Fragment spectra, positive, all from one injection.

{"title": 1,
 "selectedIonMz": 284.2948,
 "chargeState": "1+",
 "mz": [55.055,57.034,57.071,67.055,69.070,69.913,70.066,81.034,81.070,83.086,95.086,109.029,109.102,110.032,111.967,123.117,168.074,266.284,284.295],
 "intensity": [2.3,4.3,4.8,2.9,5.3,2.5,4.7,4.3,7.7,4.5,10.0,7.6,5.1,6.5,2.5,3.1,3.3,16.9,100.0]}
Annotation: The ion is C18H38NO+. Retention time: 5.3 min.
Peak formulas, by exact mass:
- m/z 55.055 C4H7+
- m/z 57.034 C3H5O+
- m/z 57.071 C4H9+
- m/z 67.055 C5H7+
- m/z 69.070 C5H9+
- m/z 70.066 C4H8N+
- m/z 81.070 C6H9+
- m/z 83.086 C6H11+
- m/z 95.086 C7H11+ loss of C11H27NO
- m/z 109.102 C8H13+ loss of C10H25NO
- m/z 123.117 C9H15+ loss of C9H23NO
- m/z 284.295 C18H38NO+ (precursor)

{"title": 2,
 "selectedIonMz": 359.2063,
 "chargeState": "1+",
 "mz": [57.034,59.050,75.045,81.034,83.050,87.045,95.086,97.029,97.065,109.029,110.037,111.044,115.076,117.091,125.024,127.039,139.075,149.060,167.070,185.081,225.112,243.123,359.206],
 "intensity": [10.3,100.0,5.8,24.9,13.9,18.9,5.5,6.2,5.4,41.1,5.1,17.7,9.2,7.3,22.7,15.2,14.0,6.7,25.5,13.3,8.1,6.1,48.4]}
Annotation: Ion C18H31O7+, likely [M+H]+ of C18H30O7; structure open. Retention time: 5.1 min.
Peak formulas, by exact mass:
- m/z 57.034 C3H5O+
- m/z 59.050 C3H7O+
- m/z 75.045 C3H7O2+
- m/z 81.034 C5H5O+
- m/z 83.050 C5H7O+
- m/z 87.045 C4H7O2+
- m/z 95.086 C7H11+
- m/z 97.029 C5H5O2+
- m/z 97.065 C6H9O+
- m/z 109.029 C6H5O2+
- m/z 111.044 C6H7O2+
- m/z 115.076 C6H11O2+
- m/z 117.091 C6H13O2+
- m/z 125.024 C6H5O3+
- m/z 127.039 C6H7O3+
- m/z 139.075 C8H11O2+
- m/z 149.060 C9H9O2+
- m/z 167.070 C9H11O3+ loss of C9H20O4
- m/z 185.081 C9H13O4+ loss of C9H18O3
- m/z 225.112 C12H17O4+ loss of C6H14O3
- m/z 243.123 C12H19O5+ loss of C6H12O2
- m/z 359.206 C18H31O7+ (precursor)

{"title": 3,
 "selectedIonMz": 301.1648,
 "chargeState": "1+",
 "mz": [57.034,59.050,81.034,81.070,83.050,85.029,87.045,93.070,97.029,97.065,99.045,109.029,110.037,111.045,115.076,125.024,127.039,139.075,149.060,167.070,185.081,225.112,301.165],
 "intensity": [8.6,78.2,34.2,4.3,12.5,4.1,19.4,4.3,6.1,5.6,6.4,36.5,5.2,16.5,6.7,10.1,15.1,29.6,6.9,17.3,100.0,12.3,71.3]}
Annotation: Ion C15H25O6+, likely [M+H]+ of C15H24O6; structure open. Retention time: 5.1 min.
Peak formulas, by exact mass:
- m/z 57.034 C3H5O+
- m/z 59.050 C3H7O+
- m/z 81.034 C5H5O+
- m/z 81.070 C6H9+
- m/z 83.050 C5H7O+
- m/z 85.029 C4H5O2+
- m/z 87.045 C4H7O2+
- m/z 93.070 C7H9+
- m/z 97.029 C5H5O2+
- m/z 97.065 C6H9O+
- m/z 99.045 C5H7O2+
- m/z 109.029 C6H5O2+ loss of C9H20O4
- m/z 111.045 C6H7O2+ loss of C9H18O4
- m/z 115.076 C6H11O2+ loss of C9H14O4
- m/z 125.024 C6H5O3+ loss of C9H20O3
- m/z 127.039 C6H7O3+ loss of C9H18O3
- m/z 139.075 C8H11O2+ loss of C7H14O4
- m/z 149.060 C9H9O2+ loss of C6H16O4
- m/z 167.070 C9H11O3+ loss of C6H14O3
- m/z 185.081 C9H13O4+ loss of C6H12O2
- m/z 225.112 C12H17O4+ loss of C3H8O2
- m/z 301.165 C15H25O6+ (precursor)
Possible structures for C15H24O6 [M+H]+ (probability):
- 0.14 CC1(C)OC2C3OC(C)(C)OC3C3OC(C)(C)OC3C2O1
- 0.04 C=CCOCC1OC2OC(C)(C)OC2C2OC(C)(C)OC12
- 0.82 something else

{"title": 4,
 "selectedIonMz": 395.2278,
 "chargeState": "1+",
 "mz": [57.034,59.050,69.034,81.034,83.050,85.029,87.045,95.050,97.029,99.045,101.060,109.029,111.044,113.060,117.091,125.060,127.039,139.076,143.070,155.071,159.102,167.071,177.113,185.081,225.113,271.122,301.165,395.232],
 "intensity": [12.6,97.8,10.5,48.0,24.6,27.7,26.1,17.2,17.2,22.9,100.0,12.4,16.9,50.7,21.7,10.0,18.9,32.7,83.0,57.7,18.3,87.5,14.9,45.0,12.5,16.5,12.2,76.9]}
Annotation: Fragments with one fitting formula: 159.102 C8H15O3+, 155.071 C8H11O3+, 143.070 C7H11O3+, 139.076 C8H11O2+, 127.039 C6H7O3+, 125.060 C7H9O2+, 117.091 C6H13O2+, 113.060 C6H9O2+, 111.044 C6H7O2+, 109.029 C6H5O2+, 101.060 C5H9O2+, 99.045 C5H7O2+, 97.029 C5H5O2+, 95.050 C6H7O+, 87.045 C4H7O2+, 85.029 C4H5O2+, 81.034 C5H5O+. Retention time: 5.0 min.

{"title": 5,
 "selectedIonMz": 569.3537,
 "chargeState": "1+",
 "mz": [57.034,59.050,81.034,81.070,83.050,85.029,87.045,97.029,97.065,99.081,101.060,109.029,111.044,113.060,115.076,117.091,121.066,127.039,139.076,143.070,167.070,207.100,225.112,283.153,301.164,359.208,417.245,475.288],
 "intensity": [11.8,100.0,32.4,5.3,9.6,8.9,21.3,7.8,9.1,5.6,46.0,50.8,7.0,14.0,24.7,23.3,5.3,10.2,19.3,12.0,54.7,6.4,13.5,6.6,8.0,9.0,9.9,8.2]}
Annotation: Ion C27H53O12+, likely [M+H]+ of C27H52O12; structure open. Retention time: 5.1 min.
Peak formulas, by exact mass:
- m/z 57.034 C3H5O+
- m/z 59.050 C3H7O+
- m/z 81.034 C5H5O+
- m/z 81.070 C6H9+
- m/z 83.050 C5H7O+
- m/z 85.029 C4H5O2+
- m/z 87.045 C4H7O2+
- m/z 97.029 C5H5O2+
- m/z 97.065 C6H9O+
- m/z 99.081 C6H11O+
- m/z 101.060 C5H9O2+
- m/z 109.029 C6H5O2+
- m/z 111.044 C6H7O2+
- m/z 113.060 C6H9O2+
- m/z 115.076 C6H11O2+
- m/z 117.091 C6H13O2+
- m/z 121.066 C8H9O+
- m/z 127.039 C6H7O3+
- m/z 139.076 C8H11O2+
- m/z 143.070 C7H11O3+
- m/z 167.070 C9H11O3+
- m/z 225.112 C12H17O4+
- m/z 301.164 C15H25O6+

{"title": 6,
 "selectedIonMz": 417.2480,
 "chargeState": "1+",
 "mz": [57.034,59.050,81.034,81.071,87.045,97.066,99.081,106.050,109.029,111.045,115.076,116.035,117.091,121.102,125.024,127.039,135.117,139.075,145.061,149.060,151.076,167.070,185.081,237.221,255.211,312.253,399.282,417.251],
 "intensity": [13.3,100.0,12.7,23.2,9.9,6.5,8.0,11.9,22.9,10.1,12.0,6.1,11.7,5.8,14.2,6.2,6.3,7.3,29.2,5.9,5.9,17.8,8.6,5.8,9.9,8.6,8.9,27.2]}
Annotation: Best ion formula, uncertain: C21H37O8+. Retention time: 5.0 min.
Peak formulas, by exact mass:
- m/z 57.034 C3H5O+
- m/z 59.050 C3H7O+
- m/z 81.034 C5H5O+
- m/z 81.071 C6H9+
- m/z 87.045 C4H7O2+
- m/z 97.066 C6H9O+
- m/z 99.081 C6H11O+
- m/z 109.029 C6H5O2+
- m/z 111.045 C6H7O2+
- m/z 115.076 C6H11O2+
- m/z 117.091 C6H13O2+
- m/z 121.102 C9H13+
- m/z 125.024 C6H5O3+
- m/z 127.039 C6H7O3+
- m/z 135.117 C10H15+
- m/z 139.075 C8H11O2+
- m/z 149.060 C9H9O2+
- m/z 151.076 C9H11O2+
- m/z 167.070 C9H11O3+
- m/z 185.081 C9H13O4+
- m/z 237.221 C16H29O+ loss of C5H8O7
- m/z 255.211 C19H27+ loss of C2H10O8
- m/z 417.251 C21H37O8+ (precursor)

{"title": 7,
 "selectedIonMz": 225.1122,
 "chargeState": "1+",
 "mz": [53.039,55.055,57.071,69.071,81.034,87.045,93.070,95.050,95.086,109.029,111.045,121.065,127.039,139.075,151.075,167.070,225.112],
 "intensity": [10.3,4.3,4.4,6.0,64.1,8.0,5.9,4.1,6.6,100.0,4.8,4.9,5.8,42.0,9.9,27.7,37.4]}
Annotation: Ion C12H17O4+, likely [M+H]+ of C12H16O4; structure open. Retention time: 5.2 min.
Peak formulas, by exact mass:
- m/z 53.039 C4H5+ loss of C8H12O4
- m/z 55.055 C4H7+ loss of C8H10O4
- m/z 57.071 C4H9+ loss of C8H8O4
- m/z 69.071 C5H9+ loss of C7H8O4
- m/z 81.034 C5H5O+ loss of C7H12O3
- m/z 87.045 C4H7O2+ loss of C8H10O2
- m/z 93.070 C7H9+ loss of C5H8O4
- m/z 95.050 C6H7O+ loss of C6H10O3
- m/z 95.086 C7H11+ loss of C5H6O4
- m/z 109.029 C6H5O2+ loss of C6H12O2
- m/z 111.045 C6H7O2+ loss of C6H10O2
- m/z 121.065 C8H9O+ loss of C4H8O3
- m/z 127.039 C6H7O3+ loss of C6H10O
- m/z 139.075 C8H11O2+ loss of C4H6O2
- m/z 151.075 C9H11O2+ loss of C3H6O2
- m/z 167.070 C9H11O3+ loss of C3H6O
- m/z 225.112 C12H17O4+ (precursor)

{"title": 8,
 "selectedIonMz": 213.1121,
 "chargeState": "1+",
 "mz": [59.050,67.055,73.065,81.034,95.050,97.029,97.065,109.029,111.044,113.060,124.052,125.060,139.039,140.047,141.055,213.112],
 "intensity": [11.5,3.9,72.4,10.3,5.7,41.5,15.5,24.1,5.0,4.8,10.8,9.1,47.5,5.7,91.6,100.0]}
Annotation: Ion C11H17O4+, likely [M+H]+ of C11H16O4; structure open. Retention time: 5.3 min.
Peak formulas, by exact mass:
- m/z 59.050 C3H7O+ loss of C8H10O3
- m/z 67.055 C5H7+ loss of C6H10O4
- m/z 73.065 C4H9O+ loss of C7H8O3
- m/z 81.034 C5H5O+ loss of C6H12O3
- m/z 95.050 C6H7O+ loss of C5H10O3
- m/z 97.029 C5H5O2+ loss of C6H12O2
- m/z 97.065 C6H9O+ loss of C5H8O3
- m/z 109.029 C6H5O2+ loss of C5H12O2
- m/z 111.044 C6H7O2+ loss of C5H10O2
- m/z 113.060 C6H9O2+ loss of C5H8O2
- m/z 124.052 C7H8O2+•
- m/z 125.060 C7H9O2+ loss of C4H8O2
- m/z 139.039 C7H7O3+ loss of C4H10O
- m/z 141.055 C7H9O3+ loss of C4H8O
- m/z 213.112 C11H17O4+ (precursor)

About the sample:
Sample origin: Homo sapiens
Acquired on: Q Exactive
This injection: material: feces; treatment: anti-inflammatory diet; extract: methanol-water (1:1); method: C18 reverse phase, ESI positive, Q Exactive; clinical group: rheumatoid arthritis; time: visit T1
Title: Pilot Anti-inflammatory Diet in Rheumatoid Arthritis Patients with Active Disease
